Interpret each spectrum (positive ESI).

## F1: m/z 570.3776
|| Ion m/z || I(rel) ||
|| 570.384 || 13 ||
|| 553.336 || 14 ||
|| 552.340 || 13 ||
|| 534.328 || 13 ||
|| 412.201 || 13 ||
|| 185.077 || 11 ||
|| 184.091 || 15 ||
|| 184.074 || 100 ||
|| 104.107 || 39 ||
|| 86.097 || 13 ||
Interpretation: Small ions: 104.107 C5H14NO+, 86.097 C5H12N+. Possible markers: 104.107 (choline). tR 9.5 min.

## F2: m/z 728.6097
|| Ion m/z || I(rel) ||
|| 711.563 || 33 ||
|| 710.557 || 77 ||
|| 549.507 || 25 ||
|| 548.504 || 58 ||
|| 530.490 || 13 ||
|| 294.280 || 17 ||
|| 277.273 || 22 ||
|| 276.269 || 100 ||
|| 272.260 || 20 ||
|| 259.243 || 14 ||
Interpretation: Formula candidates: C42H83NO6P+ (score 0.10, explains 91%). tR 15.8 min.

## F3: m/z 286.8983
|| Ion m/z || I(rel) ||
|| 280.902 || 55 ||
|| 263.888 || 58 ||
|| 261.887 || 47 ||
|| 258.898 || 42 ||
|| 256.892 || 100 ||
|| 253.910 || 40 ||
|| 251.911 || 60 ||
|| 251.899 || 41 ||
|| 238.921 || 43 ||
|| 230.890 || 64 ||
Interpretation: Unassigned. tR 13.3 min.

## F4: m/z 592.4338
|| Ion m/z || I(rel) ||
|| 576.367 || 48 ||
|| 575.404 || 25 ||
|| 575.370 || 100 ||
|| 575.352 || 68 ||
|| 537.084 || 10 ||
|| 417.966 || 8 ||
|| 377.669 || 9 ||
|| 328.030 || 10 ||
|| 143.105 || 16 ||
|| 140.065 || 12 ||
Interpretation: Neutral losses: NH3 to 575.404. tR 8.9 min.

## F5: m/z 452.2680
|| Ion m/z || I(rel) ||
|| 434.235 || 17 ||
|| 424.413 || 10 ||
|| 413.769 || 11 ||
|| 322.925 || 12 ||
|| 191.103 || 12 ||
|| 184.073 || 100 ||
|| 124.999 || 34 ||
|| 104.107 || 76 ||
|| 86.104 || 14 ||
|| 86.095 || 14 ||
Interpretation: Small ions: 104.107 C5H14NO+, 86.095 C5H12N+. Possible markers: 104.107 (choline). tR 13.6 min.

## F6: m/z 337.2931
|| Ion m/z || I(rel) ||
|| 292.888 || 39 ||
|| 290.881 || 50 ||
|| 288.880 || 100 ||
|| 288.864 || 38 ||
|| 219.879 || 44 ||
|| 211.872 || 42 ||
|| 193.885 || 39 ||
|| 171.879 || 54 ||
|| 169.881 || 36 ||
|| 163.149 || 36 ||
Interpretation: Small ions: 163.149 C12H19+. tR 14.0 min.

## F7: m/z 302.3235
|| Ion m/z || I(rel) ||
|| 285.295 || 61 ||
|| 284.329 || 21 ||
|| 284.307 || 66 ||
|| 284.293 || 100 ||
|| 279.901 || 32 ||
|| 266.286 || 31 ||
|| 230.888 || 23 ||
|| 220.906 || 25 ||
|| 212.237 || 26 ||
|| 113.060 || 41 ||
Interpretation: Neutral losses: NH3 to 285.295. tR 13.0 min.

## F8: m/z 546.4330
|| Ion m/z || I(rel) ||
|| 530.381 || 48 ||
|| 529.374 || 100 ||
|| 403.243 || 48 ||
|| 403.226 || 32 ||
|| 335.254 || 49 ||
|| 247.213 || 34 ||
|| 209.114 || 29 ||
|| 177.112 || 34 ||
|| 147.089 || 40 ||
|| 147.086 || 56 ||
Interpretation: No confident match or formula. tR 14.6 min.

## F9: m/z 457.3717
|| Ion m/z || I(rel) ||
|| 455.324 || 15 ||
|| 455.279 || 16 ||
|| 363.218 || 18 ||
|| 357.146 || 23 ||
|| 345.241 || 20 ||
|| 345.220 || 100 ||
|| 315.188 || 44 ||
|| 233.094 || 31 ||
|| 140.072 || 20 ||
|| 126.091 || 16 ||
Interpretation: Best ion formula, uncertain: C30H49O3+. tR 16.5 min.

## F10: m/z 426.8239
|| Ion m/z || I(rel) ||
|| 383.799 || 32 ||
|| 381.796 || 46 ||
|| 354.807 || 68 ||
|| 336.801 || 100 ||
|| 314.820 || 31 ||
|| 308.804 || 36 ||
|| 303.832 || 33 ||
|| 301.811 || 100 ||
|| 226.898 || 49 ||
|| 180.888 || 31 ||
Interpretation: Neutral losses: CH3NO to 381.796. tR 17.3 min.

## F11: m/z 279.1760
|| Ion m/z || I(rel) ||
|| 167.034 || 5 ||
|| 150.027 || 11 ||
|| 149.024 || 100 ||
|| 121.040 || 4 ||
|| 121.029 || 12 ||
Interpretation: Formula candidates: C12H27N2O3S+ (score 0.09, explains 71%). tR 14.4 min.

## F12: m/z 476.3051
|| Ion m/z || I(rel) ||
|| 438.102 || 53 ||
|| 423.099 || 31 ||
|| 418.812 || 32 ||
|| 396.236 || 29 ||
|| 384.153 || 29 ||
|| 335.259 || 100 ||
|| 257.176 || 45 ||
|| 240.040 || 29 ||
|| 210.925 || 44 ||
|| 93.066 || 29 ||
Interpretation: Best ion formula, uncertain: C27H42NO6+. Much of the strong signal is not assigned to this ion. tR 12.0 min.

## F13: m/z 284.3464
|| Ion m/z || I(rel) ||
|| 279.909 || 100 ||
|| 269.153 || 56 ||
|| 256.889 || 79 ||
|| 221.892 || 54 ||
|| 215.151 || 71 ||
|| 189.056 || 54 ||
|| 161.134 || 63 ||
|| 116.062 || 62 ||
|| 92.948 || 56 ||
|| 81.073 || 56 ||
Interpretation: No confident match or formula. tR 15.6 min.

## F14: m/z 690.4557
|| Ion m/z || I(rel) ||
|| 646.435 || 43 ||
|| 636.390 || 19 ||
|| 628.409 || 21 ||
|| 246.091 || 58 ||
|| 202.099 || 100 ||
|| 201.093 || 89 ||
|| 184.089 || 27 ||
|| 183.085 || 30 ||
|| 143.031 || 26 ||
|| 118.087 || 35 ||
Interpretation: Small ions: 118.087 C5H12NO2+. tR 12.5 min.

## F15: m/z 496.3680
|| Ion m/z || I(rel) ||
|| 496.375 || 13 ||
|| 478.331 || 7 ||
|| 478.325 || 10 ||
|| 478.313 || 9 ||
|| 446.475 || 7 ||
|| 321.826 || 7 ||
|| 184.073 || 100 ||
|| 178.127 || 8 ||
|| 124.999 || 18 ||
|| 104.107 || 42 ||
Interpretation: Small ions: 104.107 C5H14NO+. Possible markers: 104.107 (choline). tR 13.9 min.

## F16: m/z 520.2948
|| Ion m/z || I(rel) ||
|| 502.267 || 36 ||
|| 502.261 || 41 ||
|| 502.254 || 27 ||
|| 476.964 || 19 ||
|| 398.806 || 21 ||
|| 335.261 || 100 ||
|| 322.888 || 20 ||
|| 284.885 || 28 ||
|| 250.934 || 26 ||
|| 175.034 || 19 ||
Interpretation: Not annotated. tR 12.1 min.

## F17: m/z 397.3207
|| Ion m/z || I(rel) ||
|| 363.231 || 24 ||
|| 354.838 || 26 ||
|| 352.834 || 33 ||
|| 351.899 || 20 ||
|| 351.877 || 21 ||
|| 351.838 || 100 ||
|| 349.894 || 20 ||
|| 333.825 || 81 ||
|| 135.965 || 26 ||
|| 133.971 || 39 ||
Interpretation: Not annotated. tR 14.6 min.

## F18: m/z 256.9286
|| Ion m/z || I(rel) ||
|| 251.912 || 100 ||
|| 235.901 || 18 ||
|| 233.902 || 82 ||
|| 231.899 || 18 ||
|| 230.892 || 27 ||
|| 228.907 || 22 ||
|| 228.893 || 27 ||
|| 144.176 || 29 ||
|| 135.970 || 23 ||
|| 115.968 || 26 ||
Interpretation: Neutral losses: C2H4 to 228.893. tR 14.5 min.

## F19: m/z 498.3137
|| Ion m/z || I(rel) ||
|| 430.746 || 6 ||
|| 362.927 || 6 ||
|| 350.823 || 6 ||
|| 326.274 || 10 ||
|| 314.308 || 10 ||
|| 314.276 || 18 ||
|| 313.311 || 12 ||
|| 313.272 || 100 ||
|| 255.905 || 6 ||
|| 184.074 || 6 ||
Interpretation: Formula candidates: C23H50NO6P2+ (score 0.08, explains 57%). tR 14.1 min.

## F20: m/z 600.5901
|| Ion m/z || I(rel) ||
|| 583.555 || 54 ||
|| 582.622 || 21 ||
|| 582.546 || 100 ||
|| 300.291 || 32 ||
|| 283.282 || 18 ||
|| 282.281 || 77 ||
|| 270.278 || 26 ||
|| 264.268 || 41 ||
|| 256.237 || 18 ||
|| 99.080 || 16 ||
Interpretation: Neutral losses: NH3 to 583.555. Formula candidates: C37H79NO2P+ (score 0.08, explains 73%). tR 16.3 min.

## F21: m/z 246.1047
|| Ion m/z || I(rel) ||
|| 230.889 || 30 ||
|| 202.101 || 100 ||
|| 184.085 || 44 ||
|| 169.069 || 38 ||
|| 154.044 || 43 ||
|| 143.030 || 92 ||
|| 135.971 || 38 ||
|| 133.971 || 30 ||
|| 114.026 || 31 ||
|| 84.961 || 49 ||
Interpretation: No annotation. tR 13.0 min.

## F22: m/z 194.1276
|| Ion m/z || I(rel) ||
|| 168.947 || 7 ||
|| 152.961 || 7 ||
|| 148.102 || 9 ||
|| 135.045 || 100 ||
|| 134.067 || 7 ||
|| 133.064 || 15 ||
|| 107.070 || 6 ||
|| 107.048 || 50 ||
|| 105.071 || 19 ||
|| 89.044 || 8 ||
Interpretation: Not annotated. tR 11.9 min.

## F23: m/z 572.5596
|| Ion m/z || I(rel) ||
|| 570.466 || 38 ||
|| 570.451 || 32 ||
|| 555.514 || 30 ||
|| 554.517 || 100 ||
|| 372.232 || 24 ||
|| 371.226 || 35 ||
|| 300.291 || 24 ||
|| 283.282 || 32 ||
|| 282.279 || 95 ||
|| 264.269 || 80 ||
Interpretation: Unknown. tR 15.2 min.

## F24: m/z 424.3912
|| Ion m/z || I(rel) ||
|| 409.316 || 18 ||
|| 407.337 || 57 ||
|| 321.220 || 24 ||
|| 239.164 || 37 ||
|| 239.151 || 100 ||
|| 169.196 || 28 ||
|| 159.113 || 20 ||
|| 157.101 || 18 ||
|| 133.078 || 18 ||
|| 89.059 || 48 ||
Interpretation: Small ions: 169.196 C12H25+, 89.059 C4H9O2+. Possible markers: 89.059 (polyethylene glycol unit). tR 14.9 min.

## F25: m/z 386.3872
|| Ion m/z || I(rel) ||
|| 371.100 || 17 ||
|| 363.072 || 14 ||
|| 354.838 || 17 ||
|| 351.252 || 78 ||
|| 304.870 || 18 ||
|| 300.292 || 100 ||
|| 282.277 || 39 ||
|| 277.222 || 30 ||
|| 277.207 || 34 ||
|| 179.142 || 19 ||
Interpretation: Unknown. tR 13.6 min.

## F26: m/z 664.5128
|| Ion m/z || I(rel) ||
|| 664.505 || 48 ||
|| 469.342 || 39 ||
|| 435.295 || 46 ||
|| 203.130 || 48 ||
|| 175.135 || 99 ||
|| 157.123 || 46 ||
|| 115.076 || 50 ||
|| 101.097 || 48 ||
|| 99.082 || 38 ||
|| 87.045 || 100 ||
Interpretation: Small ions: 87.045 C4H7O2+. Formula candidates: C35H70NO10+ (score 0.08, explains 88%). tR 15.7 min.
